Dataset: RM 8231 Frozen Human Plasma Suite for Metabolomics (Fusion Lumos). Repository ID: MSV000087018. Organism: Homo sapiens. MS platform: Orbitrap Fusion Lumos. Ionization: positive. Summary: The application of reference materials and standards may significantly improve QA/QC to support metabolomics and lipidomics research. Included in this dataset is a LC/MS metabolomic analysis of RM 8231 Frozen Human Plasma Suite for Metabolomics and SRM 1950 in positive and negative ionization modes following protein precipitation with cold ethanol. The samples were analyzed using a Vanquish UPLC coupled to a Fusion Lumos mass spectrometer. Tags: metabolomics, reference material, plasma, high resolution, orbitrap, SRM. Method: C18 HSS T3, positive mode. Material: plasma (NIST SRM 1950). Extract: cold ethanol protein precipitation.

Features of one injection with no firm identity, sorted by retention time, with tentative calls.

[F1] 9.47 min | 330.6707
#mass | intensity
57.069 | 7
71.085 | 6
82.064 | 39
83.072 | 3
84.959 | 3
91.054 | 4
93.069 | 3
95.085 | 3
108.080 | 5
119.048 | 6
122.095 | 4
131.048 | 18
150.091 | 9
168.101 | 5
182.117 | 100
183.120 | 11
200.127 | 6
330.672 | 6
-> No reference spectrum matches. No formula scored well. Low-mass fragments fit 82.064 C5H8N+, 71.085 C5H11+, 57.069 C4H9+.

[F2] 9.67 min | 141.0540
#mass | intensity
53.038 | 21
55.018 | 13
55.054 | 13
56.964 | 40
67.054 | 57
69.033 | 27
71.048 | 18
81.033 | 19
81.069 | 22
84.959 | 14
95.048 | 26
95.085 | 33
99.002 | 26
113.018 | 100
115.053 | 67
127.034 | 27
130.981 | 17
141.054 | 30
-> Ion formula probably C7H9O3+.

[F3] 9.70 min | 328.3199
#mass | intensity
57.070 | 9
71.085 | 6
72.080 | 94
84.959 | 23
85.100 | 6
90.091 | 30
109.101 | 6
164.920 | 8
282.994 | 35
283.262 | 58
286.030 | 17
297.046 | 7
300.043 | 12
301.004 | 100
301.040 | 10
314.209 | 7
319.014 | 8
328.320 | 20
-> Ion formula C20H42NO2+; adduct and structure open. This scan alone may not settle the call.

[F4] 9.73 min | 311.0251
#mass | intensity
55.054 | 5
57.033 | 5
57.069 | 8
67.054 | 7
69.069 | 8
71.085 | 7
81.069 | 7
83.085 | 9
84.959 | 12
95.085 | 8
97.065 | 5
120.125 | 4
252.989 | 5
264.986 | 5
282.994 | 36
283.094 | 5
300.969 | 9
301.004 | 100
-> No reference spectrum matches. No formula scored well. Precursor loses C2H4 to 282.994. Low-mass fragments fit 95.085 C7H11+, 83.085 C6H11+, 81.069 C6H9+, 71.085 C5H11+, 69.069 C5H9+, 67.054 C5H7+, 57.069 C4H9+.

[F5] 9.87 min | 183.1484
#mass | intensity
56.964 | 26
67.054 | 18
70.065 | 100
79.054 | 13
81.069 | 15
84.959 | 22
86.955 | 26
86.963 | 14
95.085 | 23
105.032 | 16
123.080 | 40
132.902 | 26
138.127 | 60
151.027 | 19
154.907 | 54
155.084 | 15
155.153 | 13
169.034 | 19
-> Ion formula probably C10H19N2O+. (p = 0.78).
Assigned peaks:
  155.153 C9H19N2+ loss of CO
  138.127 C9H16N+ loss of CH3NO
  123.080 C8H11O+ loss of C2H8N2
  95.085 C7H11+ loss of C3H8N2O
  81.069 C6H9+ loss of C4H10N2O
  79.054 C6H7+ loss of C4H12N2O
  70.065 C4H8N+ loss of C6H11NO
  67.054 C5H7+ loss of C5H12N2O

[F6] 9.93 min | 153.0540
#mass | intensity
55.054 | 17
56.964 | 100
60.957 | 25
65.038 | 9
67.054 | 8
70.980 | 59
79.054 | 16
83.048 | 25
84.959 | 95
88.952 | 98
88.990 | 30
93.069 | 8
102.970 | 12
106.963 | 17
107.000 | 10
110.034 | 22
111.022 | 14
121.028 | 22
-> Ion formula probably C8H9O3+. Some main peaks are unassigned, so the spectrum may be mixed.

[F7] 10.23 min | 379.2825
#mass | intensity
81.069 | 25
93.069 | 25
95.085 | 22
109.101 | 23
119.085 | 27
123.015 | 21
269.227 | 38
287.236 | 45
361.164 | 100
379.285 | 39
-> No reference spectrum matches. No formula scored well. Low-mass fragments fit 119.085 C9H11+, 109.101 C8H13+, 95.085 C7H11+, 93.069 C7H9+, 81.069 C6H9+.

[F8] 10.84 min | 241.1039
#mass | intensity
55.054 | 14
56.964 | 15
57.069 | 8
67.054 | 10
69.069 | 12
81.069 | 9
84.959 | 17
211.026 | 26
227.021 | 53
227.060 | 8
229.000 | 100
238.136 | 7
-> Ion formula probably C10H18NaO5+. Another ion of the same compound would help confirm this. Some main peaks are unassigned, so the spectrum may be mixed.

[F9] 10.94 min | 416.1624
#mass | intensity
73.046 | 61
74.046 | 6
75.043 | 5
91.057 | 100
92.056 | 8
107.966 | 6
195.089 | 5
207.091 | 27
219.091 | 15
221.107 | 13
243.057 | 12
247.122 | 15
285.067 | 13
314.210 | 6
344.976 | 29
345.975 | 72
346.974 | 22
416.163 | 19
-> Ion C21H26N3O4S+, likely [M+H]+ of C21H25N3O4S; structure open. Likely class: Benzothiazepines. This scan alone may not settle the call. (p = 0.88).
Possible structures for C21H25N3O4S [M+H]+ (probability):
  O=S1(=O)c2ccccc2N=C(N2CCN(CCOCCO)CC2)c2ccccc21 0.12
  O=S1c2ccccc2N=C(N2CC[N+]([O-])(CCOCCO)CC2)c2ccccc21 (in silico) 0.11
  none of these 0.77
Assigned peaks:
  416.163 C21H26N3O4S+ (precursor)
  285.067 C15H13N2O2S+ loss of C6H13NO2
  247.122 C17H15N2+ loss of C4H11NO4S
  243.057 C13H11N2OS+ loss of C8H15NO3
  207.091 C14H11N2+
  195.089 C13H11N2+
  91.057 C4H11S+
  75.043 C3H7O2+

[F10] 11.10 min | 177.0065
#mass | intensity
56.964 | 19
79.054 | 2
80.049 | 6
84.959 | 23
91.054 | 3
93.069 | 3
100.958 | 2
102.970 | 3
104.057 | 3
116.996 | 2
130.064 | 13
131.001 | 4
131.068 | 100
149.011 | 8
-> Likely calcium adduct ion: CaC4H9O5+. (p = 0.62)

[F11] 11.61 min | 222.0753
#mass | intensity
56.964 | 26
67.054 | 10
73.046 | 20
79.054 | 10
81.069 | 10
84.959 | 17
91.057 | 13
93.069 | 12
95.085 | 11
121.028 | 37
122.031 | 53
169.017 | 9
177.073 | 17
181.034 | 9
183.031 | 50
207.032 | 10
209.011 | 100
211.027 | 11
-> Ion formula C11H12NO4+; adduct and structure open. This scan alone may not settle the call. Some main peaks are unassigned, so the spectrum may be mixed.

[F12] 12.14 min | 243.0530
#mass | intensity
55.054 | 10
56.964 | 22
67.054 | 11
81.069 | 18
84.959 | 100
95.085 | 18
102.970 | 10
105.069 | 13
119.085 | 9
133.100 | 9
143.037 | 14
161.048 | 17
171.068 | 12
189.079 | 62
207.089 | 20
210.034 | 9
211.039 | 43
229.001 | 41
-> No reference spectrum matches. No formula scored well. Low-mass fragments fit 105.069 C8H9+, 95.085 C7H11+, 81.069 C6H9+, 67.054 C5H7+, 55.054 C4H7+.

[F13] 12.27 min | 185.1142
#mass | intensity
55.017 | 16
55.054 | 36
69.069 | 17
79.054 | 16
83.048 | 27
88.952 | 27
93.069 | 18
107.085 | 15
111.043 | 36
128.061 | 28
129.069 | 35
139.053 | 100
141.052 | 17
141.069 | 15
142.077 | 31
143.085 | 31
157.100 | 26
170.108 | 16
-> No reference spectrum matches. No formula scored well. Low-mass fragments fit 111.043 C6H7O2+.

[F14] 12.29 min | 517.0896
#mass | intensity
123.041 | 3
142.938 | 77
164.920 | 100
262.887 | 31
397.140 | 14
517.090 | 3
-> Reads as inorganic or metal-containing ion. (p = 0.65)

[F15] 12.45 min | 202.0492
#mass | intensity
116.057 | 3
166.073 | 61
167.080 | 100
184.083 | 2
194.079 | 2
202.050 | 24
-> Ion formula C13H10Cl+; adduct and structure open. What was isolated is the M+1 isotope of that ion.
